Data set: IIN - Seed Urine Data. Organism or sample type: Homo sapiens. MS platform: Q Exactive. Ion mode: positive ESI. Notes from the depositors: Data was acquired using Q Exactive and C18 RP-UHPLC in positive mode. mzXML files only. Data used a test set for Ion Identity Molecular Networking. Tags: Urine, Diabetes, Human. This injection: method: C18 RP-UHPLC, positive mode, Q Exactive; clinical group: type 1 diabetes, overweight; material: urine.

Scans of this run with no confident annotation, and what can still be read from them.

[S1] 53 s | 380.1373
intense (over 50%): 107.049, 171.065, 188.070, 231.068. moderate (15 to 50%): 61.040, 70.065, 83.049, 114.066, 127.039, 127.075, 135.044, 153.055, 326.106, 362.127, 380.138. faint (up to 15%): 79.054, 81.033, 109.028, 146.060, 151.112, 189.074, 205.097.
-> Losses from the precursor: H2O to 362.127, 3 H2O to 326.106. Small ions: 153.055 C8H9O3+, 151.112 C10H15O+, 127.075 C7H11O2+, 127.039 C6H7O3+, 114.066 C4H8N3O+, 109.028 C6H5O2+, 107.049 C7H7O+, 83.049 C5H7O+, 81.033 C5H5O+, 79.054 C6H7+, 70.065 C4H8N+. Tentative formulas, best first: C18H23ClN3O4+ (score 0.18, explains 100%).

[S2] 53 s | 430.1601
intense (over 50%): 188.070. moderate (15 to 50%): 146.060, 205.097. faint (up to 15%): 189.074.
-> Tentative formulas, best first: C21H24N3O7+ (score 0.88, explains 93%). Top candidate: [M+H]+ of C21H23N3O7. If C21H24N3O7+: main product ions: 205.097 C11H13N2O2+, 188.070 C11H10NO2+, 146.060 C9H8NO+.

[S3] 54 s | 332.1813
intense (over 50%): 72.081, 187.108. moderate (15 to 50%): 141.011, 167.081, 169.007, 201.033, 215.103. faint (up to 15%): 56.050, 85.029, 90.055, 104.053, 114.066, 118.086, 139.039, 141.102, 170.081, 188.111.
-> [M+H]+ of C14H25N3O6; a weak lead is Asp-Val-Val, CC(C)C(NC(=O)C(NC(=O)C(N)CC(=O)O)C(C)C)C(=O)O or something close to it.
Ranked candidates for C14H25N3O6 [M+H]+: Asp-Val-Val, CC(C)C(NC(=O)C(NC(=O)C(N)CC(=O)O)C(C)C)C(=O)O (0.16); Val-Asp-Val, CC(C)C(N)C(=O)NC(CC(=O)O)C(=O)NC(C(=O)O)C(C)C (0.03); other (0.81)
Peaks: 215.103 C9H15N2O4+; 187.108 C8H15N2O3+; 170.081 C8H12NO3+; 167.081 C8H11N2O2+; 141.102 C7H13N2O+; 139.039 C7H7O3+; 118.086 C5H12NO2+; 114.066 C4H8N3O+; 90.055 C3H8NO2+; 85.029 C4H5O2+; 72.081 C4H10N+; 56.050 C3H6N+

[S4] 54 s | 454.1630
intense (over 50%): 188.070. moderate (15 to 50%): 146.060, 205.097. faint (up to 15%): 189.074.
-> Tentative formulas, best first: C20H28N3O7S+ (score 0.30, explains 92%).

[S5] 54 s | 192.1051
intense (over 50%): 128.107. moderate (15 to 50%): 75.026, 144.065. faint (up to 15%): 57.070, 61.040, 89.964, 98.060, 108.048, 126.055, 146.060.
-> Tentative composition C8H18NO2S+.
Peaks: 128.107 C7H14NO+ (loss of CH4OS); 108.048 C3H10NOS+ (loss of C5H8O); 98.060 C5H8NO+ (loss of C3H10OS); 75.026 C3H7S+; 57.070 C4H9+

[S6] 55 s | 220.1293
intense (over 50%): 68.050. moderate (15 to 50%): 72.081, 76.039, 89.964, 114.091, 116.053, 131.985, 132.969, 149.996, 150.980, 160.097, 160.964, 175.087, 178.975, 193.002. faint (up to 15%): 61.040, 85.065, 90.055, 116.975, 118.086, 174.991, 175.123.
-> Small ions: 160.097 C7H14NO3+, 118.086 C5H12NO2+, 114.091 C6H12NO+, 90.055 C3H8NO2+, 85.065 C5H9O+, 76.039 C2H6NO2+, 72.081 C4H10N+, 68.050 C4H6N+.

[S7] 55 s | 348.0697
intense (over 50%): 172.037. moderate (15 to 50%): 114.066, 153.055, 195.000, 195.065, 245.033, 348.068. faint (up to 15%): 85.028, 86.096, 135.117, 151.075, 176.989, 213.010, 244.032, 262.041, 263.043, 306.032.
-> Tentative composition C14H15NNaO8+. A better scan would help confirm this.
Peaks: 348.068 C14H15NNaO8+ precursor; 195.065 C10H11O4+; 172.037 C8H7NNaO2+; 153.055 C8H9O3+; 151.075 C9H11O2+; 85.028 C4H5O2+

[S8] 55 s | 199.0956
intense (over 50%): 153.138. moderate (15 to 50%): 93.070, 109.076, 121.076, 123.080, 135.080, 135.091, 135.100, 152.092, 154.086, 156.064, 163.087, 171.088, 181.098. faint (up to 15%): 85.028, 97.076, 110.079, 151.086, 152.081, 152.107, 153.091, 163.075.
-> Tentative composition C10H15O4+. A better scan would help confirm this. Some main peaks are unassigned, so the spectrum may be mixed.

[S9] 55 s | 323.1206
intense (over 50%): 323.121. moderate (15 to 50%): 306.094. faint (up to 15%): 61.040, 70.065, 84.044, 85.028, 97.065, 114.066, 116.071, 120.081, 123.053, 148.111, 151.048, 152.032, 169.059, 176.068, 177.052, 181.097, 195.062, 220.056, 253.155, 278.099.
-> C13H20N2NaO6+; most likely C13H20N2O6 as [M+Na]+. No structure assigned. Class: Carboxylic acids and derivatives.
Peaks: 323.121 C13H20N2NaO6+ precursor; 306.094 C13H17NNaO6+ (loss of NH3); 278.099 C12H17NNaO5+ (loss of CH3NO); 195.062 C8H12NaO4+; 181.097 C9H13N2O2+; 177.052 C8H10NaO3+; 176.068 C8H11NNaO2+; 169.059 C5H10N2NaO3+; 152.032 C5H7NNaO3+; 151.048 C5H8N2NaO2+; 148.111 C10H14N+; 123.053 C4H8N2NaO+; 120.081 C8H10N+; 116.071 C5H10NO2+; 97.065 C6H9O+; 85.028 C4H5O2+; 84.044 C4H6NO+; 70.065 C4H8N+

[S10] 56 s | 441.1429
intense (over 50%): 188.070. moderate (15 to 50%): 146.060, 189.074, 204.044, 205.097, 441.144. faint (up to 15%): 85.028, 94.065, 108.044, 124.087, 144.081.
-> [M+H]+ of C18H24N4O7S, probably Cc1cc(C)nc(NS(=O)(=O)c2ccc(NC3OC(CO)C(O)C(O)C3O)cc2)n1. Class: Benzene and substituted derivatives.
Ranked candidates for C18H24N4O7S [M+H]+: Cc1cc(C)nc(NS(=O)(=O)c2ccc(NC3OC(CO)C(O)C(O)C3O)cc2)n1 (0.73); other (0.27)
Peaks: 441.144 C18H25N4O7S+ precursor; 205.097 C11H13N2O2+; 188.070 C11H10NO2+; 146.060 C9H8NO+; 144.081 C10H10N+; 124.087 C6H10N3+; 108.044 C6H6NO+; 94.065 C6H8N+; 85.028 C4H5O2+

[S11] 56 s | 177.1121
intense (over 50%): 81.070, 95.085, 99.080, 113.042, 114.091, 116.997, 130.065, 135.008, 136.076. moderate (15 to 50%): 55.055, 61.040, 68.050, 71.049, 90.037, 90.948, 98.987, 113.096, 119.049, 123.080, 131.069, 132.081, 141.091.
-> Ion formula C8H17O4+; adduct and structure open. Some main peaks are unassigned, so the spectrum may be mixed.

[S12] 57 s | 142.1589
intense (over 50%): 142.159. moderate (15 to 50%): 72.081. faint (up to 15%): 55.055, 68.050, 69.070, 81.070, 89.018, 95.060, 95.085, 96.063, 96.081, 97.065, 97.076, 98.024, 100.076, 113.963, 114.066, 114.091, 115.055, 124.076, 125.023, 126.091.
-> Ion formula C9H20N+; adduct and structure open.

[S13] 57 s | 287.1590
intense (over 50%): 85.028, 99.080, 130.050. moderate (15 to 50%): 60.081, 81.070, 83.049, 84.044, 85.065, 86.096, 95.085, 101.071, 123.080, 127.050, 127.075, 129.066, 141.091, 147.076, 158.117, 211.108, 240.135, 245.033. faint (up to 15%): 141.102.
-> C13H23N2O5+; most likely C13H22N2O5 as [M+H]+. No structure assigned. Class: Carboxylic acids and derivatives.
Peaks: 211.108 C10H15N2O3+ (loss of C3H8O2); 158.117 C8H16NO2+; 147.076 C5H11N2O3+; 141.102 C7H13N2O+; 141.091 C8H13O2+; 130.050 C5H8NO3+; 129.066 C5H9N2O2+; 127.075 C7H11O2+; 127.050 C5H7N2O2+; 123.080 C8H11O+; 101.071 C4H9N2O+; 99.080 C6H11O+; 95.085 C7H11+; 86.096 C5H12N+; 85.065 C5H9O+; 85.028 C4H5O2+; 84.044 C4H6NO+; 83.049 C5H7O+; 81.070 C6H9+; 60.081 C3H10N+

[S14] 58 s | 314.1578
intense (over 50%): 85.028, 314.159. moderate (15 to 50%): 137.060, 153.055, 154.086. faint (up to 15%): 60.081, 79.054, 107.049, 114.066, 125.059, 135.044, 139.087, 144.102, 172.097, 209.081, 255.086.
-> C15H24NO6+; most likely C15H23NO6 as [M+H]+. No structure assigned.
Peaks: 314.159 C15H24NO6+ precursor; 255.086 C12H15O6+ (loss of C3H9N); 209.081 C11H13O4+; 172.097 C8H14NO3+; 154.086 C8H12NO2+; 153.055 C8H9O3+; 144.102 C7H14NO2+; 137.060 C8H9O2+; 135.044 C8H7O2+; 125.059 C7H9O2+; 107.049 C7H7O+; 85.028 C4H5O2+; 79.054 C6H7+; 60.081 C3H10N+

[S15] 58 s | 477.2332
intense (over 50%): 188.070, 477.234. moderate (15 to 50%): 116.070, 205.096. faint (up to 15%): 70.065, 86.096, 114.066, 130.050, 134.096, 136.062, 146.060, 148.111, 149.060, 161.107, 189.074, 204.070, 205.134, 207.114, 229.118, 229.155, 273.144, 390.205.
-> Small ions: 161.107 C10H13N2+, 148.111 C10H14N+, 134.096 C9H12N+, 130.050 C5H8NO3+, 116.070 C5H10NO2+, 114.066 C4H8N3O+, 86.096 C5H12N+, 70.065 C4H8N+.

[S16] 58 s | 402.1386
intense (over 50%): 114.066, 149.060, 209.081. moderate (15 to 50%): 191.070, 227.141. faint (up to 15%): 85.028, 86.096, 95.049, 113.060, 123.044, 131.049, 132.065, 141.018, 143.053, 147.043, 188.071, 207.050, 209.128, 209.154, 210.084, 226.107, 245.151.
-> C17H24NO10+; most likely C17H20O10 as [M+NH4]+. No structure assigned.
Peaks: 226.107 C11H16NO4+; 209.154 C13H21O2+; 209.081 C11H13O4+; 207.050 C7H11O7+; 191.070 C11H11O3+; 188.071 C11H10NO2+; 149.060 C9H9O2+; 147.043 C9H7O2+; 141.018 C6H5O4+; 131.049 C9H7O+; 123.044 C7H7O2+; 113.060 C6H9O2+; 95.049 C6H7O+; 85.028 C4H5O2+

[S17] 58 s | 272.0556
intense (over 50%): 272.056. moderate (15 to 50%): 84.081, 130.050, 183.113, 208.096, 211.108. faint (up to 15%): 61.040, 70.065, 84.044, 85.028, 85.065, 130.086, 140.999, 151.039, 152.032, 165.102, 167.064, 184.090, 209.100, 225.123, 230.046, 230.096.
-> C9H15NNaO5S+; most likely C9H15NO5S as [M+Na]+. No structure assigned.

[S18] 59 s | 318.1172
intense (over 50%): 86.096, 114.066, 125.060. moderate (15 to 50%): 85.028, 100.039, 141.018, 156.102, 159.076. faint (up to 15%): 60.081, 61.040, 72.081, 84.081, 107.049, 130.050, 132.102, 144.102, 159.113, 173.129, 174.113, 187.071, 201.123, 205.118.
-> Tentative composition C13H20NO8+. A better scan would help confirm this.
Peaks: 174.113 C8H16NO3+; 156.102 C8H14NO2+; 141.018 C6H5O4+; 125.060 C7H9O2+; 107.049 C7H7O+; 85.028 C4H5O2+

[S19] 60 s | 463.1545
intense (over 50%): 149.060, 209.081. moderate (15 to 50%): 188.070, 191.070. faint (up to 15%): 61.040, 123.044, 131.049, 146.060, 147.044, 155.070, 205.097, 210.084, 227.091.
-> Small ions: 123.044 C7H7O2+. Tentative formulas, best first: C18H27N2O12+ (score 0.48, explains 96%).

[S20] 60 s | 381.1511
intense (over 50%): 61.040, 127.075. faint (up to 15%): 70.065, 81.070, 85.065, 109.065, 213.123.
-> Small ions: 127.075 C7H11O2+, 109.065 C7H9O+, 85.065 C5H9O+, 81.070 C6H9+, 70.065 C4H8N+. Tentative formulas, best first: C14H25N2O10+ (score 0.13, explains 91%).

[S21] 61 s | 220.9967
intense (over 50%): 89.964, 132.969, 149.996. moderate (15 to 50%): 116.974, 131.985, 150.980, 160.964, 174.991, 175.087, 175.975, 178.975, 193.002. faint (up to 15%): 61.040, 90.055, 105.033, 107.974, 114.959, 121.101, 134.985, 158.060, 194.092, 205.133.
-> Reads as inorganic or metal-containing ion.

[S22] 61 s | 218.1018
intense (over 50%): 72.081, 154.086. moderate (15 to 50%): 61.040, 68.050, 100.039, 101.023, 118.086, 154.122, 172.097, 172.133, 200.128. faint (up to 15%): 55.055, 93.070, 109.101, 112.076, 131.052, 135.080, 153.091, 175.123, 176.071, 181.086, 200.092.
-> [M+H]+ of C9H15NO5; best candidate, uncertain: 2-(3-carboxypropanoylamino)-3-methylbutanoic acid, CC(C)C(NC(=O)CCC(=O)O)C(=O)O. Class: Carboxylic acids and derivatives.
Ranked candidates for C9H15NO5 [M+H]+: 2-(3-carboxypropanoylamino)-3-methylbutanoic acid, CC(C)C(NC(=O)CCC(=O)O)C(=O)O (0.69); N-(3-carboxypropanoyl)-norvaline, CCCC(NC(=O)CCC(=O)O)C(=O)O (0.04); other (0.27)
Peaks: 200.092 C9H14NO4+ (loss of H2O); 172.097 C8H14NO3+ (loss of CH2O2); 154.086 C8H12NO2+ (loss of CH2O2 + H2O); 118.086 C5H12NO2+; 112.076 C6H10NO+; 109.101 C8H13+; 101.023 C4H5O3+; 100.039 C4H6NO2+; 93.070 C7H9+; 72.081 C4H10N+; 68.050 C4H6N+; 55.055 C4H7+
